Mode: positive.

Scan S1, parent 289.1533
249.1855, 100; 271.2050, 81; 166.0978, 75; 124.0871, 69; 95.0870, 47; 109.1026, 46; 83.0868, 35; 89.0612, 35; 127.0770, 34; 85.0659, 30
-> Tentative composition C12H27NaO4P+. The call may need more than this one scan. It comes off at 5.2 min.

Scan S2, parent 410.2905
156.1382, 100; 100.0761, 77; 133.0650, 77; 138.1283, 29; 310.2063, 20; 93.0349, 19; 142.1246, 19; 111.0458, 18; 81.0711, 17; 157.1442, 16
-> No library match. Tentative formulas, best first: C23H40NO5+ (score 0.65, explains 42%). Assuming C23H40NO5+: fragments: 156.1382 C9H18NO+, 138.1283 C9H16N+, 133.0650 C9H9O+, 100.0761 C5H10NO+, 81.0711 C6H9+. It comes off at 5.0 min.

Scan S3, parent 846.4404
119.0857, 100 <C9H11+>; 135.0804, 29 <C9H11O+>; 415.2112, 17; 120.0890, 9; 107.0858, 6 <C8H11+>; 281.1380, 5; 416.2142, 5; 147.0651, 3; 129.0547, 3; 136.0837, 3
-> Tentative composition C48H64NO12+. Another ion of the same compound would help confirm this. Confidence 0.73. It comes off at 4.9 min.

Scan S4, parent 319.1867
123.1172, 100 <C9H15+>; 84.0449, 89 <C4H6NO+>; 125.0963, 66 <C8H13O+>; 122.1094, 47; 83.0499, 33 <C5H7O+>; 170.1172, 31 <C9H16NO2+>; 107.0859, 28 <C8H11+>; 86.0615, 27; 140.1212, 21; 279.1046, 21
-> Ion C14H27N2O6+, likely [M+NH4]+ of C14H23NO6; structure open. Class: Fatty Acyls. Another ion of the same compound would help confirm this. Confidence 0.90. It comes off at 5.0 min.

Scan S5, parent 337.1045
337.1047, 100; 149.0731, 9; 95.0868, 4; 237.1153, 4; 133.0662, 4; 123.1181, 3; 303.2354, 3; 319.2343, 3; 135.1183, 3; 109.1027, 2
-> Tentative composition C18H18NaO5+. This scan alone may not settle the call. It comes off at 5.1 min.

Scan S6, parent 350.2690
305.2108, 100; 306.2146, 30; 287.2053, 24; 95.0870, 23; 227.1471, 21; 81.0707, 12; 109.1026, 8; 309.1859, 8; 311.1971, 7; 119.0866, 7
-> Tentative composition C21H36NO3+. It comes off at 5.2 min.

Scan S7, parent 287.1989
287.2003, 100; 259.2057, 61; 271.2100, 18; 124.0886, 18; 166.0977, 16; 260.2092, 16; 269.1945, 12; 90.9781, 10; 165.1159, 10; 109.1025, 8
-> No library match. No formula scored well. Neutral losses: CO to 259.2057. It comes off at 5.1 min.

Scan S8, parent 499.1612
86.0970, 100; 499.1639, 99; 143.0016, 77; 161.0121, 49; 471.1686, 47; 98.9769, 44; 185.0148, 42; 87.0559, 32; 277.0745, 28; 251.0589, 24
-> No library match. No formula scored well. Neutral losses: CO to 471.1686. By mass alone: 87.0559 C3H7N2O+, 86.0970 C5H12N+. Often a marker: 86.0970 (leucine or isoleucine immonium); isomers are possible. It comes off at 4.9 min.

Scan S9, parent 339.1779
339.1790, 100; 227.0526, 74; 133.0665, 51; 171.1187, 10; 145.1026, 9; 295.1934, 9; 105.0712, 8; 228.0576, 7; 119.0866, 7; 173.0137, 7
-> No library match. Tentative formulas, best first: C16H26F3O4+ (score 0.19, explains 73%). It comes off at 5.0 min.

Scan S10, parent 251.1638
251.1641, 100 <C15H23O3+ precursor>; 195.1016, 71 <C11H15O3+ (C4H8 lost)>; 139.0388, 13 <C7H7O3+>; 196.1049, 12; 81.0713, 10; 95.0870, 7; 135.0822, 6; 133.0658, 5 <C9H9O+>; 79.0553, 5 <C6H7+>; 105.0345, 4 <C7H5O+>
-> Ion formula C15H23O3+; adduct and structure open. This scan alone may not settle the call. Confidence 0.96. It comes off at 4.9 min.

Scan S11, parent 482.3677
157.1223, 100 <C9H17O2+>; 99.0808, 31 <C6H11O+>; 115.0756, 31 <C6H11O2+>; 119.0858, 26 <C9H11+>; 117.0927, 15; 158.1263, 12; 138.0915, 11; 101.0967, 11 <C6H13O+>; 175.1353, 9; 81.0711, 9 <C6H9+>
-> Ion C24H52NO8+, likely [M+NH4]+ of C24H48O8; structure open. Class: Organooxygen compounds. Confidence 0.85. It comes off at 4.9 min.
Structure candidates for C24H48O8 [M+NH4]+, most likely first: 18% C=CCOCC(C)OCC(C)OCC(C)OCC(C)OCC(C)OCC(C)OCC(C)O (in silico) | 3% C=CCOC(C)COC(C)COC(C)COC(C)COC(C)COC(C)COC(C)CO (in silico) | 79% other

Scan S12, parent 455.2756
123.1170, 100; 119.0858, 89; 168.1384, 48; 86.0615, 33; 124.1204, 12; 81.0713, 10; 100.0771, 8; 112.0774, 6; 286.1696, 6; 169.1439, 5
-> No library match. Tentative formulas, best first: C23H39N2O7+ (score 0.08, explains 42%). By mass alone: 168.1384 C10H18NO+, 123.1170 C9H15+, 119.0858 C9H11+. It comes off at 5.2 min.

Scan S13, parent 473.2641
133.0649, 100 <C9H9O+>; 119.0858, 74 <C9H11+>; 133.1029, 73; 99.0456, 31; 135.0822, 26; 149.0971, 16 <C10H13O+>; 107.0868, 14 <C8H11+>; 123.1178, 12 <C9H15+>; 97.0297, 10; 129.0562, 9
-> Tentative composition C22H43NaO7P+. Another ion of the same compound would help confirm this. Confidence 0.80. It comes off at 5.1 min.

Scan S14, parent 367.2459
367.2455, 100 <C19H36NaO5+ precursor>; 321.2403, 66 <C18H34NaO3+ (CH2O2 lost)>; 322.2428, 18; 327.1985, 10; 109.1028, 6; 321.2059, 5; 250.1459, 4; 95.0873, 4; 287.2047, 3; 107.0871, 3
-> [M+Na]+ of C19H36O5; probably bempedoic acid, CC(C)(CCCCCC(O)CCCCCC(C)(C)C(=O)O)C(=O)O or a near isomer. This scan alone may not settle the call. Confidence 0.81. It comes off at 5.1 min.
Structure candidates for C19H36O5 [M+Na]+, most likely first: 81% bempedoic acid, CC(C)(CCCCCC(O)CCCCCC(C)(C)C(=O)O)C(=O)O | 19% other

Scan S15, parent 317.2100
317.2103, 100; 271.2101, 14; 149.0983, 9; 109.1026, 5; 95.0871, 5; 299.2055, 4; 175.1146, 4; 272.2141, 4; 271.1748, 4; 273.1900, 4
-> Ion formula C20H29O3+; adduct and structure open. This scan alone may not settle the call. It comes off at 5.2 min.

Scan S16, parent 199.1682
97.1017, 100 <C7H13+>; 83.0861, 92 <C6H11+>; 163.1481, 58 <C12H19+ (2 H2O lost)>; 181.1588, 50 <C12H21O+ (H2O lost)>; 107.0859, 31 <C8H11+ (C4H12O2 lost)>; 81.0713, 28; 121.1028, 26; 100.0761, 23; 125.0978, 21; 93.0704, 21 <C7H9+>
-> Ion C12H23O2+, likely [M+H]+ of C12H22O2; structure open. Confidence 0.81. It comes off at 5.2 min.

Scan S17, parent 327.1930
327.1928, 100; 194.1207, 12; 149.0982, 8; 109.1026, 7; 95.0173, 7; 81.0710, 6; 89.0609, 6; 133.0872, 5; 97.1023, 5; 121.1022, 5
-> Tentative composition C19H28NaO3+. Another ion of the same compound would help confirm this. It comes off at 5.2 min.

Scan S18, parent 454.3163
142.1227, 100 <C8H16NO+>; 454.3161, 84 <C25H44NO6+ precursor>; 354.2271, 45; 156.1383, 41 <C9H18NO+>; 195.1380, 28 <C12H19O2+>; 100.0762, 25 <C5H10NO+>; 355.2306, 12; 281.1745, 11; 138.1280, 9 <C9H16N+>; 143.1260, 8
-> Ion C25H44NO6+, likely [M+H]+ of C25H43NO6; structure open. Confidence 0.77. It comes off at 5.1 min.

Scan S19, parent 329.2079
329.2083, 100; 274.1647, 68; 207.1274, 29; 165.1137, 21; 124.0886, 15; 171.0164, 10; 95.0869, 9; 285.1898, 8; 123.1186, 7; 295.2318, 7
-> Ion formula C19H30NaO3+; adduct and structure open. Another ion of the same compound would help confirm this. It comes off at 5.1 min.

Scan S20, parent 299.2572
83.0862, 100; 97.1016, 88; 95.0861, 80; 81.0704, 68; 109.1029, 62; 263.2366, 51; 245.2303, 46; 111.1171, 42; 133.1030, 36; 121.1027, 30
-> Ion formula C18H35O3+; adduct and structure open. This scan alone may not settle the call. It comes off at 5.1 min.

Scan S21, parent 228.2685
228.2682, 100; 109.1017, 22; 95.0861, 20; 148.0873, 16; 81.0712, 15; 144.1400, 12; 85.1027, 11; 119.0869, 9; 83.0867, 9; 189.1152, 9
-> Ion formula C15H34N+; adduct and structure open. It comes off at 5.2 min.

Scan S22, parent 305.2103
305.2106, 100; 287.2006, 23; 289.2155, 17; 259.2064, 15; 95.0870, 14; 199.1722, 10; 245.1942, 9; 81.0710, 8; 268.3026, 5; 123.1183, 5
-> Tentative composition C19H29O3+. It comes off at 5.1 min.

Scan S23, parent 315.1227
149.0598, 100 <C9H9O2+>; 105.0339, 20 <C7H5O+ benzoyl>; 182.1176, 15; 150.0632, 11; 200.1281, 6; 155.1067, 5; 136.1123, 4; 256.1901, 4; 164.1072, 3; 106.0867, 3
-> Likely Diethylene glycol dibenzoate, O=C(OCCOCCOC(=O)c1ccccc1)c1ccccc1 (C18H18O5, [M+H]+). Confidence 0.83. It comes off at 5.1 min.
Structure candidates for C18H18O5 [M+H]+, most likely first: 83% Diethylene glycol dibenzoate, O=C(OCCOCCOC(=O)c1ccccc1)c1ccccc1 | 17% other

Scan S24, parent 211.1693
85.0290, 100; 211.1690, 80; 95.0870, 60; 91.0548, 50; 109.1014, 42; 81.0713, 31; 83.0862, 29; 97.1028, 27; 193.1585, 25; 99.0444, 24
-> Ion formula C13H23O2+; adduct and structure open. This scan alone may not settle the call. It comes off at 5.2 min.

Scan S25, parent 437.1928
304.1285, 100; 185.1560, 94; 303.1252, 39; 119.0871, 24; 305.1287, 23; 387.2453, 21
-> Tentative composition C24H30NaO6+. This scan alone may not settle the call. It comes off at 4.9 min.

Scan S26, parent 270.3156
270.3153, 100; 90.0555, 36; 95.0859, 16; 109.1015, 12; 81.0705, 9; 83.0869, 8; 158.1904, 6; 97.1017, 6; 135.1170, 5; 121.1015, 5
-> Ion formula C18H40N+; adduct and structure open. This scan alone may not settle the call. It comes off at 5.2 min.

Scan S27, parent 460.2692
119.0858, 100 <C9H11+>; 135.0805, 24 <C9H11O+>; 329.1745, 21; 120.0906, 10; 133.0649, 7 <C9H9O+>; 149.0962, 7 <C10H13O+>; 107.0858, 6 <C8H11+>; 415.2110, 5; 281.1380, 5; 153.0911, 4 <C9H13O2+>
-> Tentative composition C26H38NO6+. This scan alone may not settle the call. Confidence 0.79. It comes off at 5.1 min.

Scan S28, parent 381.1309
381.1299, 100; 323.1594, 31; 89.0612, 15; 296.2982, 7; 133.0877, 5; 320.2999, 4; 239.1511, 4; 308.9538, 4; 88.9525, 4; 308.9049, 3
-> Tentative composition C20H22NaO6+. This scan alone may not settle the call. It comes off at 5.1 min.

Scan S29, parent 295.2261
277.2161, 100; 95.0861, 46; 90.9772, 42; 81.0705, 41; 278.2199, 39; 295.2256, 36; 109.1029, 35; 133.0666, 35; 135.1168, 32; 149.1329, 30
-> Ion formula C18H31O3+; adduct and structure open. It comes off at 5.2 min.

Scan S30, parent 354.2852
103.0757, 100 <C5H11O2+>; 308.9004, 16; 87.0455, 11; 309.9023, 4; 104.0798, 3; 89.0608, 3; 101.0975, 3; 213.1438, 3; 258.8676, 2; 331.9199, 2
-> Ion C17H40NO6+, likely [M+NH4]+ of C17H36O6; structure open. Class: Organooxygen compounds. This scan alone may not settle the call. Confidence 0.79. It comes off at 5.0 min.
Structure candidates for C17H36O6 [M+NH4]+, most likely first: 11% CCCCCCOCCOCCOCCOCCOCCOC | 89% other

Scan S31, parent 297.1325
133.0649, 100 <C9H9O+>; 135.0805, 15 <C9H11O+>; 134.0682, 12; 107.0859, 9 <C8H11+>; 129.0548, 8 <C6H9O3+>; 83.0497, 5 <C5H7O+>; 147.0652, 5 <C6H11O4+>; 85.0290, 4; 111.0444, 4; 151.0755, 3
-> Tentative composition C15H21O6+. Confidence 0.66. It comes off at 4.9 min.

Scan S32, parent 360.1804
149.0598, 100 <C9H9O2+>; 115.0756, 67 <C6H11O2+>; 163.0770, 10; 105.0351, 8; 150.0654, 8; 97.0660, 8 <C6H9O+>; 95.0869, 7; 123.1180, 7 <C9H15+>; 275.1689, 6; 111.9763, 6
-> Tentative composition C20H26NO5+. Confidence 0.90. It comes off at 5.1 min.
Structure candidates for C20H22O5 [M+NH4]+, most likely first: 7% 3-(3-benzoyloxypropoxy)propyl benzoate, O=C(OCCCOCCCOC(=O)c1ccccc1)c1ccccc1 | 4% Di(propylene glycol) dibenzoate, CC(COCC(C)OC(=O)c1ccccc1)OC(=O)c1ccccc1 | 89% other

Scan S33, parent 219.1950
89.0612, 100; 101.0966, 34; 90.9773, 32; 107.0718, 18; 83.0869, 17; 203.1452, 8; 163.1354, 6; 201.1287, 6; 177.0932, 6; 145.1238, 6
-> Tentative composition C12H27O3+. This scan alone may not settle the call. It comes off at 5.0 min.

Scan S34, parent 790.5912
117.0914, 100 <C6H13O2+>; 175.1331, 41 <C9H19O3+>; 115.0770, 23; 89.0610, 18; 233.1770, 15; 99.0817, 8 <C6H11O+>; 133.0873, 6 <C6H13O3+>; 87.0449, 6 <C4H7O2+>; 496.5954, 5; 587.7249, 5
-> Ion C39H84NO14+, likely [M+NH4]+ of C39H80O14; structure open. This scan alone may not settle the call. Confidence 0.75. It comes off at 5.2 min.
Structure candidates for C39H80O14 [M+NH4]+, most likely first: 32% CCCCCCCCCCCCCOCCOCCOCCOCCOCCOCCOCCOCCOCCOCCOCCOCCOCCO | 4% CC(C)CCCCCCCCCCOCCOCCOCCOCCOCCOCCOCCOCCOCCOCCOCCOCCOCCO | 64% other

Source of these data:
Listed for the study as a whole: Homo sapiens, environmental samples
Instrument: Orbitrap (Q-Exactive)
Preparation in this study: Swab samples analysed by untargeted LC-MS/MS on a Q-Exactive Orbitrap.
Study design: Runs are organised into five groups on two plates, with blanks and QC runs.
Material: swab
